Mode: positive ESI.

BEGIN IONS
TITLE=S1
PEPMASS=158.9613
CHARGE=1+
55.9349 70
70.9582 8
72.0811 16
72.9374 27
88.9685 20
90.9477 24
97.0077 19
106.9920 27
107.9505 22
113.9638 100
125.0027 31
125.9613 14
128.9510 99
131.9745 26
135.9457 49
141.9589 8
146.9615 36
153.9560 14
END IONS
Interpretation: Reads as inorganic or metal-containing ion. RT = 0.1 min

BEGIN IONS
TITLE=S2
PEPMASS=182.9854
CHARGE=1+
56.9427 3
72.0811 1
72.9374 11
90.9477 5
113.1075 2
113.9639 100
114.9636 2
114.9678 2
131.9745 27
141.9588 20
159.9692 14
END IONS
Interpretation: Reads as inorganic or metal-containing ion. RT = 0.1 min

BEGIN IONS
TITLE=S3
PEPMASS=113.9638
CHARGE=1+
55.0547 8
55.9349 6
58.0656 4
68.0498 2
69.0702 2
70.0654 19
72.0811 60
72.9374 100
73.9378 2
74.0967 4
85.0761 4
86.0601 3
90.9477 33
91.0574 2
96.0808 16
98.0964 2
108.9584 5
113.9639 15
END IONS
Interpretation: Not annotated. RT = 0.1 min

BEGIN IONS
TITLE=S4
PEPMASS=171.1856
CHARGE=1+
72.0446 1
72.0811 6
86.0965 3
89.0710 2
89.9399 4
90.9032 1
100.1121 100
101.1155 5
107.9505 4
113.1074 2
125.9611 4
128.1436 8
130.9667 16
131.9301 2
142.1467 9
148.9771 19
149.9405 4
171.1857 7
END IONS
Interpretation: Likely formula C10H22N2 ([M+H]+, ion C10H23N2+). RT = 0.1 min.
Possible structures for C10H22N2 [M+H]+ (probability): 17% N,N,N',N'-tetraethylethene-1,2-diamine, CCN(C=CN(CC)CC)CC | 83% something else
Peak assignments: 72.0811 C4H10N+ (loss of C6H13N) | 100.1121 C6H14N+ (loss of C4H9N) | 128.1436 C8H18N+ (loss of C2H5N) | 171.1857 C10H23N2+ precursor

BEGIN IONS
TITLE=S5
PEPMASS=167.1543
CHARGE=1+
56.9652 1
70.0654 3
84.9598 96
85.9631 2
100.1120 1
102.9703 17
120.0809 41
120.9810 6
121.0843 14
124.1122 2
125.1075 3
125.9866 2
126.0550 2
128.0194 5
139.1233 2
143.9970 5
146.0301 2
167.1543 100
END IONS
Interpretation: Ion formula probably C10H19N2+. May be an in-source fragment. Some main peaks are unassigned, so the spectrum may be mixed. RT = 0.1 min

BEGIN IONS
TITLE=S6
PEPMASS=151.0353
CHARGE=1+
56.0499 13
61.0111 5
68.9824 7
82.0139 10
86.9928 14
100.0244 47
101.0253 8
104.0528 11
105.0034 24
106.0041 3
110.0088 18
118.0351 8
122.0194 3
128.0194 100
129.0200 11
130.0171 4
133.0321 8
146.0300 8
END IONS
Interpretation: Likely magnesium adduct ion: MgC5H7N2O2+. RT = 0.1 min

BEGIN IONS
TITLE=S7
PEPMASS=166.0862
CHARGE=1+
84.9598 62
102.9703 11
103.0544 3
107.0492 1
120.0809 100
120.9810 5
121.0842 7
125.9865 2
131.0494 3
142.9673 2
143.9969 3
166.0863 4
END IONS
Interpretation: Tentatively Phenylalanine, NC(Cc1ccccc1)C(=O)O (C9H11NO2, [M+H]+). RT = 0.1 min.
Possible structures for C9H11NO2 [M+H]+ (probability): 50% Phenylalanine, NC(Cc1ccccc1)C(=O)O | 50% something else
Peak assignments: 120.0809 C8H10N+ (loss of CH2O2) | 166.0863 C9H12NO2+ precursor

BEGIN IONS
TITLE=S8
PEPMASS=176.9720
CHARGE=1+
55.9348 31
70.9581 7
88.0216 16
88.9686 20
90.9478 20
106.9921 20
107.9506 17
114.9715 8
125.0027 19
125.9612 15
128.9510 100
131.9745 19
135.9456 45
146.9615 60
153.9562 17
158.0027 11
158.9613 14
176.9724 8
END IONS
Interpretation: Reads as inorganic or metal-containing ion. RT = 0.1 min

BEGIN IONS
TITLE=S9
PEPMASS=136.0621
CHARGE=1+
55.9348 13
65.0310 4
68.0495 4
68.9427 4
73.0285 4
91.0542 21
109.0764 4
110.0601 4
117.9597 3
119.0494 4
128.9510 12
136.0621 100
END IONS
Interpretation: Ion formula probably C5H6N5+. RT = 0.1 min

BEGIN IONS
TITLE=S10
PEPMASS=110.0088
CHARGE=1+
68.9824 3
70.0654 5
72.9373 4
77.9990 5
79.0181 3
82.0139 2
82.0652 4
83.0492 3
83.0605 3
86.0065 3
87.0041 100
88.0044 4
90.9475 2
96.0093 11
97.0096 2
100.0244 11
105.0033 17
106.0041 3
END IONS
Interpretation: Likely magnesium adduct ion: MgC3H4NO2+. RT = 0.1 min

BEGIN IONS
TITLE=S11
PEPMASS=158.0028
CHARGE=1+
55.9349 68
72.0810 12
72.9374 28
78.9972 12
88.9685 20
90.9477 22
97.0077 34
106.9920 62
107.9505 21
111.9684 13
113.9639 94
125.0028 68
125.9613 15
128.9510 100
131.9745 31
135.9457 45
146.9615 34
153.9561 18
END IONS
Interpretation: Reads as inorganic or metal-containing ion. RT = 0.1 min

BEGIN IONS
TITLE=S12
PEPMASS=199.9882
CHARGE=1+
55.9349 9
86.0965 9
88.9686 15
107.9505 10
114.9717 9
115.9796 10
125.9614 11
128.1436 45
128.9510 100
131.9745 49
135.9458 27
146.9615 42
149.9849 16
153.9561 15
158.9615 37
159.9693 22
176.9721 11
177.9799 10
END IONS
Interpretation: Reads as inorganic or metal-containing ion. RT = 0.1 min

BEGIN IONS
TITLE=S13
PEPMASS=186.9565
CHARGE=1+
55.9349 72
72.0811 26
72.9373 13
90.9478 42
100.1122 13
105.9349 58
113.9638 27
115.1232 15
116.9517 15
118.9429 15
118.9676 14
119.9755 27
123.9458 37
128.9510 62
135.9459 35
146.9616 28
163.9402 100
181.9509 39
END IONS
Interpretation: Reads as inorganic or metal-containing ion. RT = 0.1 min

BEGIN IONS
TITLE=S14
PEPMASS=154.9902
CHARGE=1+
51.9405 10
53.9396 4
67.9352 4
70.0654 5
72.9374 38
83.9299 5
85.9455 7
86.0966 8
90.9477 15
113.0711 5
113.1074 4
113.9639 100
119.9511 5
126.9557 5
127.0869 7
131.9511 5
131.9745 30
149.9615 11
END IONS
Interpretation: Reads as inorganic or metal-containing ion. RT = 0.1 min

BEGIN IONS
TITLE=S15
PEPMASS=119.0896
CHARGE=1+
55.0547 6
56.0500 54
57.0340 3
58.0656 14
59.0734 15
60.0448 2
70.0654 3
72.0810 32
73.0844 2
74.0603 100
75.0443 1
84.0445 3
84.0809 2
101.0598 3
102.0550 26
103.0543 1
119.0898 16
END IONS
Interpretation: Ion formula probably C5H12NO2+. The selected precursor is its M+1 isotope peak. RT = 0.2 min

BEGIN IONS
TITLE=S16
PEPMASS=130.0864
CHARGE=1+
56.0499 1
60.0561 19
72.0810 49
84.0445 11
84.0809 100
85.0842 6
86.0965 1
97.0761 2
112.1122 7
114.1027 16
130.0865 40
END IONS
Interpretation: Tentatively Pipecolic acid, O=C(O)C1CCCCN1 (C6H11NO2, [M+H]+). Class: Carboxylic acids and derivatives. RT = 0.2 min.
Possible structures for C6H11NO2 [M+H]+ (probability): 63% Pipecolic acid, O=C(O)C1CCCCN1 | 37% something else
Peak assignments: 72.0810 C4H10N+ (loss of C2H2O2) | 84.0445 C4H6NO+ (loss of C2H6O) | 84.0809 C5H10N+ (loss of CH2O2) | 130.0865 C6H12NO2+ precursor

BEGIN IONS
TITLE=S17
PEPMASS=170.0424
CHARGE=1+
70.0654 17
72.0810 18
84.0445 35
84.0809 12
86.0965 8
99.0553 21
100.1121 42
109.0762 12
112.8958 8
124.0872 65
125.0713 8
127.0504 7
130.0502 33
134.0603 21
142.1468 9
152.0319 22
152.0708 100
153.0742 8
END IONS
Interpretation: Ion formula C5H9NNaO4+; adduct and structure open. Some main peaks are unassigned, so the spectrum may be mixed. RT = 0.3 min

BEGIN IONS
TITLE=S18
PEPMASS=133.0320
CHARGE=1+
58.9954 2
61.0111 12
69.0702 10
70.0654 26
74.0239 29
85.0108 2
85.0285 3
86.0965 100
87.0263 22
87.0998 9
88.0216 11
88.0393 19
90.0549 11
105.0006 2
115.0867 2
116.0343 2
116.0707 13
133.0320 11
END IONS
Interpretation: Neutral losses: CH2O2 to 87.0263. Low-mass fragments fit 69.0702 C5H9+. RT = 0.3 min

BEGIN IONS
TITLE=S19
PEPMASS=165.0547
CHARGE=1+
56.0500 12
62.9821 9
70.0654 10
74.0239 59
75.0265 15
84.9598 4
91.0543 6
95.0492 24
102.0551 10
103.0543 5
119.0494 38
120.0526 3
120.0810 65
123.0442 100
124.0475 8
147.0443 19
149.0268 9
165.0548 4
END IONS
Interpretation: Neutral losses: H2O to 147.0443, C2H2O to 123.0442, CH2O2 to 119.0494. Low-mass fragments fit 123.0442 C7H7O2+, 102.0551 C4H8NO2+, 91.0543 C7H7+, 56.0500 C3H6N+. RT = 0.3 min

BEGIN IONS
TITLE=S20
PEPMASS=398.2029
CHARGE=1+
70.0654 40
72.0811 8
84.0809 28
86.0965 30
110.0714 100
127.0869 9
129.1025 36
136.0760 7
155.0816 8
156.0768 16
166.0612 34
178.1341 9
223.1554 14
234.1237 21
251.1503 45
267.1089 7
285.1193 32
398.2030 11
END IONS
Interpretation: [M+H]+ of C17H27N5O6; a weak lead is CC(C)CC(NC(=O)C(N)Cc1cnc[nH]1)C(=O)NC(CCC(=O)O)C(=O)O or something close to it. Class: Polypeptides. RT = 0.3 min.
Peak assignments: 70.0654 C4H8N+ | 72.0811 C4H10N+ | 84.0809 C5H10N+ | 86.0965 C5H12N+ | 110.0714 C5H8N3+ | 127.0869 C6H11N2O+ | 129.1025 C6H13N2O+ | 136.0760 C8H10NO+ | 155.0816 C7H11N2O2+ | 156.0768 C6H10N3O2+ | 166.0612 C7H8N3O2+ | 178.1341 C10H16N3+ | 234.1237 C12H16N3O2+ (loss of C5H12N2O4) | 267.1089 C11H15N4O4+ (loss of C6H13NO2) | 285.1193 C11H17N4O5+ (loss of C6H11NO) | 398.2030 C17H28N5O6+ precursor

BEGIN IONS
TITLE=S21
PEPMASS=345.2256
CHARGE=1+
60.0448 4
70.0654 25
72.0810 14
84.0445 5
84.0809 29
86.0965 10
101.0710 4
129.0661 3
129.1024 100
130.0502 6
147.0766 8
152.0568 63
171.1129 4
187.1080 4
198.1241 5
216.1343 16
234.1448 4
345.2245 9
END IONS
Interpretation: Likely formula C14H28N6O4 ([M+H]+, ion C14H29N6O4+). A better scan would help confirm this. RT = 0.3 min.
Peak assignments: 60.0448 C2H6NO+ | 70.0654 C4H8N+ | 72.0810 C4H10N+ | 84.0445 C4H6NO+ | 84.0809 C5H10N+ | 86.0965 C5H12N+ | 129.1024 C6H13N2O+ | 130.0502 C5H8NO3+ | 147.0766 C5H11N2O3+ (loss of C9H18N4O) | 152.0568 C5H6N5O+ (loss of C9H23NO3) | 187.1080 C8H15N2O3+ (loss of C6H14N4O) | 198.1241 C9H16N3O2+ (loss of C5H13N3O2) | 216.1343 C9H18N3O3+ (loss of C5H11N3O) | 345.2245 C14H29N6O4+ precursor

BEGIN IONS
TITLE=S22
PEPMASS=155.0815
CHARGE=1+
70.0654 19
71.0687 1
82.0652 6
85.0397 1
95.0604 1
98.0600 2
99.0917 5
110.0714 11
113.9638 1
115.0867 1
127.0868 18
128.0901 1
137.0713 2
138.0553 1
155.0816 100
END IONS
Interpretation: [M+H]+ of C7H10N2O2; probably Cyclo-prolylglycine, O=C1NCC(=O)N2CCCC12 or a near isomer. Class: Carboxylic acids and derivatives. RT = 0.4 min.
Possible structures for C7H10N2O2 [M+H]+ (probability): 86% Cyclo-prolylglycine, O=C1NCC(=O)N2CCCC12 | 14% something else
Peak assignments: 70.0654 C4H8N+ (loss of C3H3NO2) | 82.0652 C5H8N+ (loss of C2H3NO2) | 95.0604 C5H7N2+ (loss of C2H4O2) | 98.0600 C5H8NO+ (loss of C2H3NO) | 99.0917 C5H11N2+ (loss of C2O2) | 127.0868 C6H11N2O+ (loss of CO) | 137.0713 C7H9N2O+ (loss of H2O) | 155.0816 C7H11N2O2+ precursor

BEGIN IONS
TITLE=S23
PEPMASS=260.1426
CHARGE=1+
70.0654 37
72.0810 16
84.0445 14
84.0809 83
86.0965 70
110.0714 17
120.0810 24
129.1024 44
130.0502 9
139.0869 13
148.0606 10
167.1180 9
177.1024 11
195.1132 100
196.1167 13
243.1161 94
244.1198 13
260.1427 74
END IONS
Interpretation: Likely formula C11H21N3O2S ([M+H]+, ion C11H22N3O2S+). RT = 0.4 min.
Possible structures for C11H21N3O2S [M+H]+ (probability): 10% CSCCC1NC(=O)C(CCCCN)NC1=O (in silico) | 90% something else
Peak assignments: 70.0654 C4H8N+ (loss of C7H14N2O2S) | 72.0810 C4H10N+ (loss of C7H12N2O2S) | 84.0445 C4H6NO+ (loss of C7H16N2OS) | 84.0809 C5H10N+ (loss of C6H12N2O2S) | 86.0965 C5H12N+ (loss of C6H10N2O2S) | 110.0714 C5H8N3+ (loss of C6H14O2S) | 120.0810 C8H10N+ (loss of C3H12N2O2S) | 129.1024 C6H13N2O+ (loss of C5H9NOS) | 139.0869 C7H11N2O+ (loss of C4H11NOS) | 167.1180 C9H15N2O+ (loss of C2H7NOS) | 177.1024 C10H13N2O+ (loss of CH9NOS) | 195.1132 C10H15N2O2+ (loss of CH7NS) | 243.1161 C11H19N2O2S+ (loss of NH3) | 260.1427 C11H22N3O2S+ precursor

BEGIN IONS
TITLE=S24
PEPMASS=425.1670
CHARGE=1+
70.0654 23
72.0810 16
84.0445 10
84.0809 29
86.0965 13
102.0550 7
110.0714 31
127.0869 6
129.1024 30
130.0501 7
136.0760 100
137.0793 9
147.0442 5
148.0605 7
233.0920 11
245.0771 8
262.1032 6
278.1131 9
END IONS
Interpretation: [M+H]+ of C18H24N4O8; a weak lead is Tyr-Asn-Glu, NC(=O)CC(NC(=O)C(N)Cc1ccc(O)cc1)C(=O)NC(CCC(=O)O)C(=O)O or something close to it. Class: Polypeptides. RT = 0.4 min.
Possible structures for C18H24N4O8 [M+H]+ (probability): 60% Tyr-Asn-Glu, NC(=O)CC(NC(=O)C(N)Cc1ccc(O)cc1)C(=O)NC(CCC(=O)O)C(=O)O | 40% something else
Peak assignments: 70.0654 C4H8N+ | 72.0810 C4H10N+ | 84.0445 C4H6NO+ | 84.0809 C5H10N+ | 86.0965 C5H12N+ | 102.0550 C4H8NO2+ | 110.0714 C5H8N3+ | 127.0869 C6H11N2O+ | 129.1024 C6H13N2O+ | 130.0501 C5H8NO3+ | 136.0760 C8H10NO+ | 147.0442 C9H7O2+ | 148.0605 C5H10NO4+ | 233.0920 C12H13N2O3+ (loss of C6H12N2O5) | 245.0771 C9H13N2O6+ (loss of C9H12N2O2) | 262.1032 C9H16N3O6+ (loss of C9H9NO2) | 278.1131 C13H16N3O4+ (loss of C5H9NO4)

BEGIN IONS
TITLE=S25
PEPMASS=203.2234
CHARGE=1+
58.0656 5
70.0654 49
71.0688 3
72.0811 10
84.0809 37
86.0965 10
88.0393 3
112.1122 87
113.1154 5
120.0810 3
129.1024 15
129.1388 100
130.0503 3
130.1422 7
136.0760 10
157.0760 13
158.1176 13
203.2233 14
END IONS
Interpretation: [M+H]+ of C10H26N4, probably Spermine, NCCCNCCCCNCCCN. Class: Organonitrogen compounds. RT = 0.4 min.
Possible structures for C10H26N4 [M+H]+ (probability): 82% Spermine, NCCCNCCCCNCCCN | 18% something else
Peak assignments: 58.0656 C3H8N+ (loss of C7H19N3) | 70.0654 C4H8N+ (loss of C6H19N3) | 72.0811 C4H10N+ (loss of C6H17N3) | 84.0809 C5H10N+ (loss of C5H17N3) | 86.0965 C5H12N+ (loss of C5H15N3) | 129.1388 C7H17N2+ from *CCCCNCCCN | 203.2233 C10H27N4+ precursor

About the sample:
Organism or sample type: Clostridium perfringes
MS platform: Q Exactive
Preparation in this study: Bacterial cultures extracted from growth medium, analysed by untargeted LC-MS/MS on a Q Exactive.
This injection: treatment: no bile acids (control); time: 72 h; strain: G000013285 | Clostridium perfringens ATCC 13124; material: bacterial culture
Dataset: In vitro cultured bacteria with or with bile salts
Tags: Bile acids, Mono-culture
Repository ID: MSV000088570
